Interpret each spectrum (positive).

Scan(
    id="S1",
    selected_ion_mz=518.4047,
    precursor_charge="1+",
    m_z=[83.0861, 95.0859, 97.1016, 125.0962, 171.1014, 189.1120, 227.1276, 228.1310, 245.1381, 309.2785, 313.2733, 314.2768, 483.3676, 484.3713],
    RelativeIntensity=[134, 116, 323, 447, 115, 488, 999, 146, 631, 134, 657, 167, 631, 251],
    ion=["C6H11+", "C7H11+", "C7H13+", "", "C9H15O3+", "C9H17O4+", "C12H19O4+", "", "C12H21O5+", "C20H37O2+", "C19H37O3+", "", "C28H51O6+ (loss of H2O + NH3)", ""]
)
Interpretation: Ion formula probably C28H56NO7+. Eluted at 352 s.

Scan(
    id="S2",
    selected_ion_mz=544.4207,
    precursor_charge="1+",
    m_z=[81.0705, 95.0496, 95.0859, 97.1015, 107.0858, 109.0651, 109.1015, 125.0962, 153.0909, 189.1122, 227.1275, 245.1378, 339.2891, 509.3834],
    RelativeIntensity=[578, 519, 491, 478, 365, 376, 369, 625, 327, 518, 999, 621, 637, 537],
    ion=["C6H9+", "C6H7O+", "C7H11+", "C7H13+", "C8H11+", "C7H9O+", "C8H13+", "", "", "C9H17O4+", "C12H19O4+", "C12H21O5+", "C21H39O3+", "C30H53O6+ (loss of H2O + NH3)"]
)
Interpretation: Likely formula C30H54O7 ([M+NH4]+, ion C30H58NO7+). This scan alone may not settle the call. (p = 0.85). Eluted at 351 s.

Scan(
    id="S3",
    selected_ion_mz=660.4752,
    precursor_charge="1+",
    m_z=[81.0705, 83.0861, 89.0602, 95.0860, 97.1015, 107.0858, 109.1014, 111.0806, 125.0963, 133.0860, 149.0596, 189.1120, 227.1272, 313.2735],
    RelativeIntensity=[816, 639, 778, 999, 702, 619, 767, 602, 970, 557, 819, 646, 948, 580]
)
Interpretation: Fragments with one fitting formula: 111.0806 C7H11O+, 109.1014 C8H13+, 107.0858 C8H11+, 97.1015 C7H13+, 95.0860 C7H11+, 89.0602 C4H9O2+, 83.0861 C6H11+, 81.0705 C6H9+. No formula scored well. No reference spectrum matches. Eluted at 350 s.

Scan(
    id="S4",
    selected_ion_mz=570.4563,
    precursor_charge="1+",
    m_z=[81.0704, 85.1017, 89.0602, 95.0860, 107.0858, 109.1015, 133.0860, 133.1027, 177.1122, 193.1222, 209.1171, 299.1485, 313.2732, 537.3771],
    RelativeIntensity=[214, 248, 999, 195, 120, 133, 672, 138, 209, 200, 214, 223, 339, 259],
    ion=["C6H9+", "C6H13+", "C4H9O2+", "C7H11+", "C8H11+", "C8H13+", "", "", "C8H17O4+", "C12H17O2+", "C12H17O3+", "", "C19H37O3+", ""]
)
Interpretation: Likely formula C29H60O9 ([M+NH4]+, ion C29H64NO9+). This scan alone may not settle the call. (p = 0.82). Eluted at 352 s.
Structure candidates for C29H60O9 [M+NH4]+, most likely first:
CCCCCCCCCCCC(C)OCCOCCOCCOCCOCCOCCOCCOCCO, p=0.21
CCCCCCCCCCCCCOCCOCCOCCOCCOCCOCCOCCOCCO, p=0.11
CCCCCCCCCCC(CC)OCCOCCOCCOCCOCCOCCOCCOCCO (in silico), p=0.03
CCCCCCC(CCCCCC)OCCOCCOCCOCCOCCOCCOCCOCCO (in silico), p=0.03
other, p=0.62

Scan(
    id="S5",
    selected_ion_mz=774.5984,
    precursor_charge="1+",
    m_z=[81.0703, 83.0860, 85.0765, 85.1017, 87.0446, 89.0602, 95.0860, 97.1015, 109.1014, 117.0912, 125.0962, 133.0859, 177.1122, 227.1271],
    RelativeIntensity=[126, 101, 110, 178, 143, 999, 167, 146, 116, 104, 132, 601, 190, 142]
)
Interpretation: Fragments with one fitting formula: 117.0912 C6H13O2+, 109.1014 C8H13+, 97.1015 C7H13+, 95.0860 C7H11+, 89.0602 C4H9O2+, 87.0446 C4H7O2+, 85.1017 C6H13+, 85.0765 C4H9N2+, 83.0860 C6H11+, 81.0703 C6H9+. No formula scored well. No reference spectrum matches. Eluted at 352 s.

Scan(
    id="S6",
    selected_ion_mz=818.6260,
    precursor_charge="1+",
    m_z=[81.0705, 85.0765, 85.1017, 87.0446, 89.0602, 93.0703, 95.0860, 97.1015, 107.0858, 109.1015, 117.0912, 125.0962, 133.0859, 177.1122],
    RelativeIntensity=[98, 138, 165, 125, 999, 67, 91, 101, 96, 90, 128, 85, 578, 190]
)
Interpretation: Fragments with one fitting formula: 117.0912 C6H13O2+, 109.1015 C8H13+, 107.0858 C8H11+, 97.1015 C7H13+, 95.0860 C7H11+, 93.0703 C7H9+, 89.0602 C4H9O2+, 87.0446 C4H7O2+, 85.1017 C6H13+, 85.0765 C4H9N2+, 81.0705 C6H9+. No formula scored well. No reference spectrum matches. Eluted at 350 s.

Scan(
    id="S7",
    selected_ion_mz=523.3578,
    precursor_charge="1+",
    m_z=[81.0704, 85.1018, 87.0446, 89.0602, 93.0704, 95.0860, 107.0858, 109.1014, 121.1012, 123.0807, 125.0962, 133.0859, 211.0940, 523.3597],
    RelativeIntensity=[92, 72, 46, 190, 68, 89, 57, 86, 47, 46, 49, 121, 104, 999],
    ion=["C6H9+", "C6H13+", "C4H7O2+", "", "C7H9+", "C7H11+", "C8H11+", "C8H13+", "", "", "", "", "C9H16NaO4+", "precursor"]
)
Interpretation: Ion formula probably C28H52NaO7+. Eluted at 351 s.

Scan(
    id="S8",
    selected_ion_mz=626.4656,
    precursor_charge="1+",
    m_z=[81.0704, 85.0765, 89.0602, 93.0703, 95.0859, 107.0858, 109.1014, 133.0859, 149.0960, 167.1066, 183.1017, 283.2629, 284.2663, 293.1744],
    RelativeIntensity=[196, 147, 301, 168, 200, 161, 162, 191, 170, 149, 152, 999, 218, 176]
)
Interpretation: Fragments with one fitting formula: 109.1014 C8H13+, 107.0858 C8H11+, 95.0859 C7H11+, 93.0703 C7H9+, 89.0602 C4H9O2+, 85.0765 C4H9N2+, 81.0704 C6H9+. No formula scored well. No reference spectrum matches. Eluted at 350 s.

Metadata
Source given for the study: drinking fountain
Acquired on: Q Exactive
Preparation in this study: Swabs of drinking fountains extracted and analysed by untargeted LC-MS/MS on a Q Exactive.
Setting: public drinking fountain
Material: drinking fountain swab
Title: Wide MS Course Human Habitat Group 5
